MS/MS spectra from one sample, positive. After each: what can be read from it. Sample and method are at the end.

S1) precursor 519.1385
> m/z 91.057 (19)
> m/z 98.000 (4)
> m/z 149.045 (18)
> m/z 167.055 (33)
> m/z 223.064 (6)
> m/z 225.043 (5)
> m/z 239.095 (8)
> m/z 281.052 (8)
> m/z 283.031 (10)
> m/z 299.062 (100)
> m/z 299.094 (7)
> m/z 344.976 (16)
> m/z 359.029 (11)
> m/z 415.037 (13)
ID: Reads as siloxane background ion. RT 6.5 min.

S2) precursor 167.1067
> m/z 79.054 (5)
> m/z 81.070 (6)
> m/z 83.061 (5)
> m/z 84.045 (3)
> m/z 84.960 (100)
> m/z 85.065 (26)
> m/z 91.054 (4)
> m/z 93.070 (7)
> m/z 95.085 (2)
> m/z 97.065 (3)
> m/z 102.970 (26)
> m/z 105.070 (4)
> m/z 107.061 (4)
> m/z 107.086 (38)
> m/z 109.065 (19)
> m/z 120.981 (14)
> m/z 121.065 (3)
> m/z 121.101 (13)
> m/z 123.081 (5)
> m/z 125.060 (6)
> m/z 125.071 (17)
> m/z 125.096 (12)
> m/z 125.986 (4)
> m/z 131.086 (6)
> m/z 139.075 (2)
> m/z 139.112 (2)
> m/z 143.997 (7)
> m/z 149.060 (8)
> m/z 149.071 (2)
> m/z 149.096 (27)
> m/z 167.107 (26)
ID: Ion C10H15O2+, likely [M+H]+ of C10H14O2; structure open. RT 0.7 min.

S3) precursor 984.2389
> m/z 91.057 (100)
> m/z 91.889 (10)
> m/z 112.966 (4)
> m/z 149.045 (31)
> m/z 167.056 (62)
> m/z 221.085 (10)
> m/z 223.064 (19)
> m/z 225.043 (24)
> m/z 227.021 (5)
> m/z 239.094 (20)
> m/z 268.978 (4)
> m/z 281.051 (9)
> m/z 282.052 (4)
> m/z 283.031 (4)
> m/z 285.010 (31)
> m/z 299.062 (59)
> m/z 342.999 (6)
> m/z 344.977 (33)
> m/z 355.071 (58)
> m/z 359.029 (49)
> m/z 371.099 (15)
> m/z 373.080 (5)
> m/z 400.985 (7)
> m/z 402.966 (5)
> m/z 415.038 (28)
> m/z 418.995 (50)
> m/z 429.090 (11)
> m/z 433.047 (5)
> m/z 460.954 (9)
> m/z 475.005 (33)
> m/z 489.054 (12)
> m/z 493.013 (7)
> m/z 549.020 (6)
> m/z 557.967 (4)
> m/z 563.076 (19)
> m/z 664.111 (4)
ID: Reads as siloxane background ion. RT 7.3 min.

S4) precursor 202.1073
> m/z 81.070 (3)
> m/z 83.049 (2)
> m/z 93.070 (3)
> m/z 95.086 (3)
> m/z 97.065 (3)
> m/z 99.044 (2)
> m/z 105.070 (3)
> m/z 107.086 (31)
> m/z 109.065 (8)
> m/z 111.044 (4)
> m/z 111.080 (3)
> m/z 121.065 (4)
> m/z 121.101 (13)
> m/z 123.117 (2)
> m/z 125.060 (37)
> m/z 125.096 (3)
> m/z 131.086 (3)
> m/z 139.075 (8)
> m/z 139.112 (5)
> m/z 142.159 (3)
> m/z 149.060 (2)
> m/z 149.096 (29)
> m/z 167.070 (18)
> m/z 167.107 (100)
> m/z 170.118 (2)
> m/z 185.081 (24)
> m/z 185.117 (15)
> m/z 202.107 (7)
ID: Ion C9H16NO4+, likely [M+NH4]+ of C9H12O4; structure open. Some main peaks are unassigned, so the spectrum may be mixed. RT 8.7 min.

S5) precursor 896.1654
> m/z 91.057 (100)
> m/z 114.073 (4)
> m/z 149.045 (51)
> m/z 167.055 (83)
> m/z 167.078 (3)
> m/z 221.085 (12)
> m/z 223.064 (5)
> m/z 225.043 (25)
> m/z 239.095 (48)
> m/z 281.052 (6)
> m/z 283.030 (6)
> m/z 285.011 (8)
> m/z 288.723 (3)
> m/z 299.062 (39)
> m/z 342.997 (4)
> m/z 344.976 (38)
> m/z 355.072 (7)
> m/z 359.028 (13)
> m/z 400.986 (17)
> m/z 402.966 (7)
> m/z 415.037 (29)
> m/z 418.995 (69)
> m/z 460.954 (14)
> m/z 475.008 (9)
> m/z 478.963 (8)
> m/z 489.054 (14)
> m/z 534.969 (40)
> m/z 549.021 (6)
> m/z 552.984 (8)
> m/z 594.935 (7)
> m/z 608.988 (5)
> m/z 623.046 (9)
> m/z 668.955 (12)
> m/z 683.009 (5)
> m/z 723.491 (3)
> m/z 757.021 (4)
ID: Reads as siloxane background ion. A better scan would help confirm this. RT 7.3 min.

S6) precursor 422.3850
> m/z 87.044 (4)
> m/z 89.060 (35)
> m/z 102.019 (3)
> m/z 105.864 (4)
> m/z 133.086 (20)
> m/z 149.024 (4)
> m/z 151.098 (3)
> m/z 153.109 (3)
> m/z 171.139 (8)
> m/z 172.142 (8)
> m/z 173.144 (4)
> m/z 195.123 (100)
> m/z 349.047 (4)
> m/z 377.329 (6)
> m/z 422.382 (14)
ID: Ion C23H52NO5+, likely [M+NH4]+ of C23H48O5; structure open. RT 6.4 min.
Peaks: 171.139 = C10H19O2+; 195.123 = C8H19O5+; 422.382 = C23H52NO5+ precursor
Structure candidates for C23H48O5 [M+NH4]+, most likely first: 2-[2-[2-(2-pentadecoxyethoxy)ethoxy]ethoxy]ethanol, CCCCCCCCCCCCCCCOCCOCCOCCOCCO (48%); not listed (52%)

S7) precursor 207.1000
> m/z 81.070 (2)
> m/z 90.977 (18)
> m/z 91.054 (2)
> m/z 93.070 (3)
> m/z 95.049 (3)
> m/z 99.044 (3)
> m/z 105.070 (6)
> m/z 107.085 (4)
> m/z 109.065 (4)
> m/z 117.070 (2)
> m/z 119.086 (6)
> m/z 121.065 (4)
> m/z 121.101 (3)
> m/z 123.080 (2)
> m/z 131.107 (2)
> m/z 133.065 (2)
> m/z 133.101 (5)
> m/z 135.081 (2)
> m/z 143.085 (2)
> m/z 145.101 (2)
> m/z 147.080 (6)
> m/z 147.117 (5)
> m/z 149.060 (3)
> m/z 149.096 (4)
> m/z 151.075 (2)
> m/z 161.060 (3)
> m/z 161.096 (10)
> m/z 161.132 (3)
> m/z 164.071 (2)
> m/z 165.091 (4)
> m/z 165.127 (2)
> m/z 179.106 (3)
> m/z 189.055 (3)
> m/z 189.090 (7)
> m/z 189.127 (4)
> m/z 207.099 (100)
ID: Ion formula probably C10H16NaO3+. The call may need more than this one scan. RT 0.6 min.

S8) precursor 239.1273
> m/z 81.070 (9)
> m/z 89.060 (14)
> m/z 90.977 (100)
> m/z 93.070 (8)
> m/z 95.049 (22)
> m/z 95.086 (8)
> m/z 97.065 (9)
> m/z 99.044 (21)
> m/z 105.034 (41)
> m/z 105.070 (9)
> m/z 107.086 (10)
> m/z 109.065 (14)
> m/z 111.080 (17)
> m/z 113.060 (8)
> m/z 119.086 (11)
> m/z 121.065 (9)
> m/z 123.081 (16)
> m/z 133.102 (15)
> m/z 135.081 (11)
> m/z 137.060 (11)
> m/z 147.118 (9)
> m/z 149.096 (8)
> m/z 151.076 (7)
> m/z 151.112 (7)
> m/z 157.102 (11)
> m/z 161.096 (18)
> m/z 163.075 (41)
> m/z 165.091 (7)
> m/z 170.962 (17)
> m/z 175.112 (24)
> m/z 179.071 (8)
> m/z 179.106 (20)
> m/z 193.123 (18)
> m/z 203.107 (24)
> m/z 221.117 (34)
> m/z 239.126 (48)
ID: Ion C13H19O4+, likely [M+H]+ of C13H18O4; structure open. A better scan would help confirm this. RT 0.6 min.
Peaks: 81.070 = C6H9+ (loss of C7H10O4); 89.060 = C4H9O2+ (loss of C9H10O2); 93.070 = C7H9+ (loss of C6H10O4); 95.049 = C6H7O+ (loss of C7H12O3); 95.086 = C7H11+ (loss of C6H8O4); 97.065 = C6H9O+ (loss of C7H10O3); 99.044 = C5H7O2+ (loss of C8H12O2); 105.034 = C7H5O+ (loss of C6H14O3); 105.070 = C8H9+ (loss of C5H10O4); 107.086 = C8H11+ (loss of C5H8O4); 109.065 = C7H9O+ (loss of C6H10O3); 111.080 = C7H11O+ (loss of C6H8O3); 113.060 = C6H9O2+ (loss of C7H10O2); 119.086 = C9H11+ (loss of C4H8O4); 121.065 = C8H9O+ (loss of C5H10O3); 123.081 = C8H11O+ (loss of C5H8O3); 133.102 = C10H13+ (loss of C3H6O4); 135.081 = C9H11O+ (loss of C4H8O3); 137.060 = C8H9O2+ (loss of C5H10O2); 147.118 = C11H15+ (loss of C2H4O4); 149.096 = C10H13O+ (loss of C3H6O3); 151.076 = C9H11O2+ (loss of C4H8O2); 151.112 = C10H15O+ (loss of C3H4O3); 157.102 = C12H13+ (loss of CH6O4); 161.096 = C11H13O+ (loss of C2H6O3); 163.075 = C10H11O2+ (loss of C3H8O2); 165.091 = C10H13O2+ (loss of C3H6O2); 175.112 = C12H15O+ (loss of CH2O2 + H2O); 179.071 = C10H11O3+ (loss of C3H8O); 179.106 = C11H15O2+ (loss of C2H4O2); 193.123 = C12H17O2+ (loss of CH2O2); 203.107 = C13H15O2+ (loss of 2 H2O); 221.117 = C13H17O3+ (loss of H2O); 239.126 = C13H19O4+ precursor

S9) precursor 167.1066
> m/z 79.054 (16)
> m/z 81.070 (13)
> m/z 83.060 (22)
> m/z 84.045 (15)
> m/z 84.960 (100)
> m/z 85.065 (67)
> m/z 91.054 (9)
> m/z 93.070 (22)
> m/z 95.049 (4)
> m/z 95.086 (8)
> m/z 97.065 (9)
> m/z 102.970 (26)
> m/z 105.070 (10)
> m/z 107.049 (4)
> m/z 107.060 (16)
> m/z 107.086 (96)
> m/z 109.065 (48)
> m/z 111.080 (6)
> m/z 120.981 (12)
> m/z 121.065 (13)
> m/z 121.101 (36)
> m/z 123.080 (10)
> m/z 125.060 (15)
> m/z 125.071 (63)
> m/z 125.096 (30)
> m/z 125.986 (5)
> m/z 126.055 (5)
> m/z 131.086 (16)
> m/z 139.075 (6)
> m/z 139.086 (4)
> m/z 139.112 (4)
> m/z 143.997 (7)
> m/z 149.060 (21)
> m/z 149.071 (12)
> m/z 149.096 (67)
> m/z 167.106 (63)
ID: The ion is C10H15O2+. RT 8.6 min.
Peaks: 79.054 = C6H7+ (loss of C4H8O2); 81.070 = C6H9+ (loss of C4H6O2); 85.065 = C5H9O+ (loss of C5H6O); 91.054 = C7H7+ (loss of C3H8O2); 93.070 = C7H9+ (loss of C3H6O2); 95.086 = C7H11+ (loss of C3H4O2); 97.065 = C6H9O+ (loss of C4H6O); 105.070 = C8H9+ (loss of C2H6O2); 107.049 = C7H7O+ (loss of C3H8O); 107.086 = C8H11+ (loss of C2H4O2); 109.065 = C7H9O+ (loss of C3H6O); 111.080 = C7H11O+ (loss of C3H4O); 121.065 = C8H9O+ (loss of C2H6O); 121.101 = C9H13+ (loss of CH2O2); 123.080 = C8H11O+ (loss of C2H4O); 125.060 = C7H9O2+ (loss of C3H6); 125.096 = C8H13O+ (loss of C2H2O); 131.086 = C10H11+ (loss of 2 H2O); 139.075 = C8H11O2+ (loss of C2H4); 149.096 = C10H13O+ (loss of H2O); 167.106 = C10H15O2+ precursor

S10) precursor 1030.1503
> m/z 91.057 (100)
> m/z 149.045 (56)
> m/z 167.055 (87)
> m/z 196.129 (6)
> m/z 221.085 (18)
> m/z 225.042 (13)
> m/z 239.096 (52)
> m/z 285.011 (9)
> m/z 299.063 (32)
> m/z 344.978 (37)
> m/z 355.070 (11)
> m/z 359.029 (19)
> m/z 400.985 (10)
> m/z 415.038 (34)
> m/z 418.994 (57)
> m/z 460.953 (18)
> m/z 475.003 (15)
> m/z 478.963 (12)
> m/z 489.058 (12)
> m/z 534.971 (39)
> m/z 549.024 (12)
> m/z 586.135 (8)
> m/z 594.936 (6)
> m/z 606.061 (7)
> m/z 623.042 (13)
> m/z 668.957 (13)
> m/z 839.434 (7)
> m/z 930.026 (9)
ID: Reads as siloxane background ion. RT 8.0 min.

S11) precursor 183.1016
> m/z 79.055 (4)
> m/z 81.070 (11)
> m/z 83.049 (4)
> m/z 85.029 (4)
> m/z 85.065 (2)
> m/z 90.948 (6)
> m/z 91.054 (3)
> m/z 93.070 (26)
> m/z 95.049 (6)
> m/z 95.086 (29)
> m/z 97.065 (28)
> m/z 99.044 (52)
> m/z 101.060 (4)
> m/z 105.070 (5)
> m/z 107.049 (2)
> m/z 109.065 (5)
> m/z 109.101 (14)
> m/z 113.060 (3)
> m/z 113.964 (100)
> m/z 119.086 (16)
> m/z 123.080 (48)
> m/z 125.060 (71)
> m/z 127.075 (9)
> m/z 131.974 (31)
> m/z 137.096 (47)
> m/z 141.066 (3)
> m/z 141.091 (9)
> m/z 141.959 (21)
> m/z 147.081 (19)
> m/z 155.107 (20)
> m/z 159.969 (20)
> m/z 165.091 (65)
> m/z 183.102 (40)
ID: Ion C10H15O3+, likely [M+H]+ of C10H14O3; structure open. RT 8.6 min.
Peaks: 81.070 = C6H9+ (loss of C4H6O3); 93.070 = C7H9+ (loss of C3H6O3); 95.049 = C6H7O+ (loss of C4H8O2); 95.086 = C7H11+ (loss of C3H4O3); 97.065 = C6H9O+ (loss of C4H6O2); 99.044 = C5H7O2+ (loss of C5H8O); 101.060 = C5H9O2+ (loss of C5H6O); 105.070 = C8H9+ (loss of C2H6O3); 109.065 = C7H9O+ (loss of C3H6O2); 109.101 = C8H13+ (loss of C2H2O3); 119.086 = C9H11+ (loss of CH2O2 + H2O); 123.080 = C8H11O+ (loss of C2H4O2); 125.060 = C7H9O2+ (loss of C3H6O); 127.075 = C7H11O2+ (loss of C3H4O); 137.096 = C9H13O+ (loss of CH2O2); 141.091 = C8H13O2+ (loss of C2H2O); 147.081 = C10H11O+ (loss of 2 H2O); 155.107 = C9H15O2+ (loss of CO); 165.091 = C10H13O2+ (loss of H2O); 183.102 = C10H15O3+ precursor

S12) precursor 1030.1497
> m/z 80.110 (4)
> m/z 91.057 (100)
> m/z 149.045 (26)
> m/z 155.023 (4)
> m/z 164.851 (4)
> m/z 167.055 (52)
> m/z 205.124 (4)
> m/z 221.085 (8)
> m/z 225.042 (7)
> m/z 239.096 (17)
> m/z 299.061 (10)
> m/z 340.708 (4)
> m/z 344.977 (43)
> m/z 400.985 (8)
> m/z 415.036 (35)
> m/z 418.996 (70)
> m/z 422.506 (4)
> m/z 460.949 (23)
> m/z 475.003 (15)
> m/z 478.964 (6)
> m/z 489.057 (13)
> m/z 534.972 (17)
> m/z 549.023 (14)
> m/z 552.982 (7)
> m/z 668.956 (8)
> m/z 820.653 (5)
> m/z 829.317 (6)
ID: Reads as siloxane background ion. RT 7.3 min.

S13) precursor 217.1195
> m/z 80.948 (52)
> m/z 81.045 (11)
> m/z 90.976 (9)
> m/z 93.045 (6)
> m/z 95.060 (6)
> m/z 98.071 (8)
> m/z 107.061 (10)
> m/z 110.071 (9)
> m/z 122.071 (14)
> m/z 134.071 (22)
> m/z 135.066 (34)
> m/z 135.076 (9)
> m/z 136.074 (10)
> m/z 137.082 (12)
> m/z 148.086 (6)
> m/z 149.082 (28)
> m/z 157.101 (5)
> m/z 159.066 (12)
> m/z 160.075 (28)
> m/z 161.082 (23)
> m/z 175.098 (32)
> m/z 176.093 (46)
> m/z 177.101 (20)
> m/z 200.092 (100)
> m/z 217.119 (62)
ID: Ion formula probably C10H13N6+. A better scan would help confirm this. RT 7.2 min.
Peaks: 81.045 = C4H5N2+ (loss of C6H8N4); 93.045 = C5H5N2+ (loss of C5H8N4); 95.060 = C5H7N2+ (loss of C5H6N4); 98.071 = C4H8N3+ (loss of C6H5N3); 107.061 = C6H7N2+ (loss of C4H6N4); 110.071 = C5H8N3+ (loss of C5H5N3); 122.071 = C6H8N3+ (loss of C4H5N3); 134.071 = C7H8N3+ (loss of C3H5N3); 135.066 = C6H7N4+ (loss of C4H6N2); 137.082 = C6H9N4+ (loss of C4H4N2); 148.086 = C8H10N3+ (loss of C2H3N3); 149.082 = C7H9N4+ (loss of C3H4N2); 159.066 = C8H7N4+ (loss of C2H6N2); 160.075 = C8H8N4+•; 161.082 = C8H9N4+ (loss of C2H4N2); 175.098 = C9H11N4+ (loss of CH2N2); 176.093 = C8H10N5+ (loss of C2H3N); 177.101 = C8H11N5+•; 200.092 = C10H10N5+ (loss of NH3); 217.119 = C10H13N6+ precursor

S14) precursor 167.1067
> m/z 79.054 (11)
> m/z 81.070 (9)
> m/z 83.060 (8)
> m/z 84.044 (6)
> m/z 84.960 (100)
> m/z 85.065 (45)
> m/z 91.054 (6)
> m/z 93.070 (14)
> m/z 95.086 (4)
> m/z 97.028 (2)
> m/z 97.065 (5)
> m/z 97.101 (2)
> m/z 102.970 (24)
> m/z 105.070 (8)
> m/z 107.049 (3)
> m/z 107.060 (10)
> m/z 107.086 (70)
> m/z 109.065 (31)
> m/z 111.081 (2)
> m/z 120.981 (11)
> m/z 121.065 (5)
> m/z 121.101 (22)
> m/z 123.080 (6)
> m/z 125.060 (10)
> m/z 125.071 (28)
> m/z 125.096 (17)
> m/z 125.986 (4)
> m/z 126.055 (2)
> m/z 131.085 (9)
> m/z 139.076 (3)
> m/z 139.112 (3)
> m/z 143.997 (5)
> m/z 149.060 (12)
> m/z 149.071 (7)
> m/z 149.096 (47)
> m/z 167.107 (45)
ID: The ion is C10H15O2+. RT 3.1 min.
Peaks: 79.054 = C6H7+ (loss of C4H8O2); 81.070 = C6H9+ (loss of C4H6O2); 85.065 = C5H9O+ (loss of C5H6O); 91.054 = C7H7+ (loss of C3H8O2); 93.070 = C7H9+ (loss of C3H6O2); 95.086 = C7H11+ (loss of C3H4O2); 97.065 = C6H9O+ (loss of C4H6O); 105.070 = C8H9+ (loss of C2H6O2); 107.086 = C8H11+ (loss of C2H4O2); 109.065 = C7H9O+ (loss of C3H6O); 121.065 = C8H9O+ (loss of C2H6O); 121.101 = C9H13+ (loss of CH2O2); 123.080 = C8H11O+ (loss of C2H4O); 125.060 = C7H9O2+ (loss of C3H6); 125.096 = C8H13O+ (loss of C2H2O); 131.085 = C10H11+ (loss of 2 H2O); 149.096 = C10H13O+ (loss of H2O); 167.107 = C10H15O2+ precursor

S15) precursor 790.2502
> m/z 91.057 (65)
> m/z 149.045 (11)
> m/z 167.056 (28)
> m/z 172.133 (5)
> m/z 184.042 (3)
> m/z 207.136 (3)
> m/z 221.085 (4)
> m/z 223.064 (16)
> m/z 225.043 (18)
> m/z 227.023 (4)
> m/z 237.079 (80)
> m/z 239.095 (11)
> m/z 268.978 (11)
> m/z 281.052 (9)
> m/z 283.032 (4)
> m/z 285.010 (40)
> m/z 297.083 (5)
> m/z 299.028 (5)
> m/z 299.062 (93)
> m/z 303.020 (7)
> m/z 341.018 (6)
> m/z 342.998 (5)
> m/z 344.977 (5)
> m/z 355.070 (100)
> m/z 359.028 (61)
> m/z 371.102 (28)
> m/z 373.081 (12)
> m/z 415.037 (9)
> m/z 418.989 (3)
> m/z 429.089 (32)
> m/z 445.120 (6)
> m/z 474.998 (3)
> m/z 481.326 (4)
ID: Reads as siloxane background ion. RT 6.2 min.

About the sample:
MS platform: Q Exactive
Study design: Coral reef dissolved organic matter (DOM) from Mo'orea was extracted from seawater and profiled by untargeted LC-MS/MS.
Run type: blank
Method: Q Exactive LC-MS/MS, PPL extract
Project: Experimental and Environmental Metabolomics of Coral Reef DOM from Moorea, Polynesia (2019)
